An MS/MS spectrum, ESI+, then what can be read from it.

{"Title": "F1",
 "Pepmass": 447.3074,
 "msms": [[95.0842, 2, "C7H11+"], [130.1584, 2], [145.0835, 13, "C7H13O3+"], [163.1482, 1], [299.2598, 2], [337.2751, 7], [338.2732, 2], [360.2597, 1], [447.3067, 100, "precursor"]]}
Interpretation: Ion C25H44NaO5+, likely [M+Na]+ of C25H44O5; structure open. Another ion of the same compound would help confirm this. (p = 0.73). RT = 9.3 min

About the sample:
Source given for the study: food metagenome
Instrument: maXis
Food source: complex
Method: C18 reverse phase UHPLC, maXis Impact HD, ESI positive, LC-MS/MS
Material: Bechamel Lasagna
Extract: ethanol-water (19:1)
Data set: GFOP - Food - Italy - Italy plate1
Keywords: food, Italy
Accession: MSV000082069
